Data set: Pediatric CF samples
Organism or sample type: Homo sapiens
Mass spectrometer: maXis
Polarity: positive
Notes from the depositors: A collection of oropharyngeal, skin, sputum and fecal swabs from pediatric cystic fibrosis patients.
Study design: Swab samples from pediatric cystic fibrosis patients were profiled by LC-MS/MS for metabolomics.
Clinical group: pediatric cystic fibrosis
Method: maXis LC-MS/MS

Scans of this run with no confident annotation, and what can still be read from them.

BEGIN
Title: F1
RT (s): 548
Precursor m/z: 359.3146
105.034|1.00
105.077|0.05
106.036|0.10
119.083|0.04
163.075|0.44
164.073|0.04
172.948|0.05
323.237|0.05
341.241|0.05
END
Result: The ion is C21H43O4+. This scan alone may not settle the call.

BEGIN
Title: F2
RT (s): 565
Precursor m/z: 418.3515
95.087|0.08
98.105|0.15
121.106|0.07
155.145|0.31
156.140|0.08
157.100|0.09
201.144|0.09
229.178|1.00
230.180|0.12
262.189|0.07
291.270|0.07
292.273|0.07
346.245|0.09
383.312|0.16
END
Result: The ion is C23H48NO5+.

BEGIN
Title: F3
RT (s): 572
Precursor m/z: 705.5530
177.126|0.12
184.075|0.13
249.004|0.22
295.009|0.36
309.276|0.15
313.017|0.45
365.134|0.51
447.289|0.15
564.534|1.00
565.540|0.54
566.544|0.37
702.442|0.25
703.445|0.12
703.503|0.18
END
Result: Best ion formula, uncertain: C38H78N2O7P+.

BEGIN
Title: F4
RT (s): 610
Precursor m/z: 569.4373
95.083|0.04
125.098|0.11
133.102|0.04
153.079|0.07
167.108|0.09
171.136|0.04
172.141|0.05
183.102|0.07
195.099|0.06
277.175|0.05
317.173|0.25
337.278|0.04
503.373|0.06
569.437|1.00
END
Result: No confident match or formula.

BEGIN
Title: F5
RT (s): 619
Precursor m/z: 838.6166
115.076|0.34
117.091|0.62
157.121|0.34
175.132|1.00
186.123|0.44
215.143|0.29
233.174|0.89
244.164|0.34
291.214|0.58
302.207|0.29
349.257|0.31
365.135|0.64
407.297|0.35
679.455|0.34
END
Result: By mass alone: 117.091 C6H13O2+, 115.076 C6H11O2+.

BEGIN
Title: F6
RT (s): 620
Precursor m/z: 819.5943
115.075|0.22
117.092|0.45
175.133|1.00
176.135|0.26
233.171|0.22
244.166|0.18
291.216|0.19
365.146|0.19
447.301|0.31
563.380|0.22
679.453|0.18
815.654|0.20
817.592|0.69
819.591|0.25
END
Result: Best ion formula, uncertain: C46H84NaO10+. Another ion of the same compound would help confirm this.

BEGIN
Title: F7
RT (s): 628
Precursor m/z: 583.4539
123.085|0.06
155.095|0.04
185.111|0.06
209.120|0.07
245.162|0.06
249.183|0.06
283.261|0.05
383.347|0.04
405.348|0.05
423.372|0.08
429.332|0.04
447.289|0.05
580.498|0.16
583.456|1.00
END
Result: Unassigned.

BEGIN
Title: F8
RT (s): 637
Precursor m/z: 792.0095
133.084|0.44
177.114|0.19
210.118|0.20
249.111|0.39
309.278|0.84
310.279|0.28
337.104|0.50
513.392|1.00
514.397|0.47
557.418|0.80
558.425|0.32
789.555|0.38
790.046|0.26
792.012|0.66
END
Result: No confident match or formula.

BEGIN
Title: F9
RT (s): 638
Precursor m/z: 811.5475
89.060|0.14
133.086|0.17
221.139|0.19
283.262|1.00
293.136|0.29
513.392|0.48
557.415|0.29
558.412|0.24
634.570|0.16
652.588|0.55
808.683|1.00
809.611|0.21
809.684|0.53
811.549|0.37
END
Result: By mass alone: 133.086 C6H13O3+, 89.060 C4H9O2+. Possible markers: 133.086 (polyethylene glycol unit).

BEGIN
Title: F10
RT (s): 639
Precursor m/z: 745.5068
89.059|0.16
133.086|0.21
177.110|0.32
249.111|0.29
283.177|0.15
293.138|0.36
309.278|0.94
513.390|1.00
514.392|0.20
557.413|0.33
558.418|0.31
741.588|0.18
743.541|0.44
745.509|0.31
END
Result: By mass alone: 133.086 C6H13O3+, 89.059 C4H9O2+. Possible markers: 133.086 (polyethylene glycol unit), 89.059 (polyethylene glycol unit).

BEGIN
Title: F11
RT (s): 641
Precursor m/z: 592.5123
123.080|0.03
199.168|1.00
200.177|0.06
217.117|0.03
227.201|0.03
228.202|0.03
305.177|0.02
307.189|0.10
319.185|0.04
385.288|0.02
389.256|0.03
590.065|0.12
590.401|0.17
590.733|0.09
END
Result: Formula candidates: C33H70NO7+ (score 0.33, explains 45%).

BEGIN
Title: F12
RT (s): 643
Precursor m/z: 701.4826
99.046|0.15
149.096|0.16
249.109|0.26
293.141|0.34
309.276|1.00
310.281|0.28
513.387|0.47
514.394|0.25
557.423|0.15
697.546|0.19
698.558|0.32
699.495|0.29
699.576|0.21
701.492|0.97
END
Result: By mass alone: 149.096 C10H13O+.

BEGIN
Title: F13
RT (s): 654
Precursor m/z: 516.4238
81.071|0.03
95.088|0.07
109.101|0.05 [C8H13+]
127.112|0.50 [C8H15O+]
128.115|0.04
147.122|0.03
155.141|0.15
201.148|0.05 [C11H21O3+]
263.155|0.03
327.251|0.49 [C19H35O4+]
328.252|0.07
355.283|1.00 [C21H39O4+]
356.287|0.21
357.289|0.05
END
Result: C29H58NO6+; most likely C29H54O6 as [M+NH4]+. No structure assigned. This scan alone may not settle the call. (p = 0.92)

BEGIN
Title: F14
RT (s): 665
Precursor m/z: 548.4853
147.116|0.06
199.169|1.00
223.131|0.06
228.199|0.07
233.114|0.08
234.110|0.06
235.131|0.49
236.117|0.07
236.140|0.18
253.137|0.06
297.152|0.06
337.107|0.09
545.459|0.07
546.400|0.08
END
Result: By mass alone: 147.116 C11H15+.

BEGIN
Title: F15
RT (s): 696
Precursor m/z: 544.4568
95.088|0.05
96.091|0.05
127.109|0.14
137.133|0.06
144.137|0.04
155.144|0.39
156.145|0.13
201.147|0.05 [C11H21O3+]
327.251|0.04
337.097|0.07
355.284|1.00 [C21H39O4+]
356.286|0.17
383.315|0.55 [C23H43O4+]
384.316|0.10
END
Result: Best ion formula, uncertain: C31H62NO6+. Another ion of the same compound would help confirm this. (p = 0.81)

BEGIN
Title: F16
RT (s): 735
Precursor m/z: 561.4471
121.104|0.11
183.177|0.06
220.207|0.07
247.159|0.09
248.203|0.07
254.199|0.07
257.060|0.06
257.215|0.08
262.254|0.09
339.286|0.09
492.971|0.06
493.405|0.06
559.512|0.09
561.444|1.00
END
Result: The ion is C33H62NaO5+. Another ion of the same compound would help confirm this.

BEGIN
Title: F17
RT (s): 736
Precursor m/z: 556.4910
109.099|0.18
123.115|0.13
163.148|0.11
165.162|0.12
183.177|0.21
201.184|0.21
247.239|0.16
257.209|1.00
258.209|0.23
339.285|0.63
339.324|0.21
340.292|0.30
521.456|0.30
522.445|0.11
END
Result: C33H66NO5+; most likely C33H62O5 as [M+NH4]+. No structure assigned.

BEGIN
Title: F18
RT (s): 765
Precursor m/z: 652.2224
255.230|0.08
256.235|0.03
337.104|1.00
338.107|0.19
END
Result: Formula candidates: C30H38NO15+ (score 0.75, explains 82%). Under C30H38NO15+: peaks explained: 337.104 C20H17O5+, 255.230 C16H31O2+.

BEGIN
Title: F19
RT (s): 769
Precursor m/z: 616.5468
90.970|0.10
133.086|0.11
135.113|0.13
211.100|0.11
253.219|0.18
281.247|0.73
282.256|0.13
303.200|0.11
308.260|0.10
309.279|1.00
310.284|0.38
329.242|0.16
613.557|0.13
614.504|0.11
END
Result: Formula candidates: C36H74NO6+ (score 0.17, explains 38%).
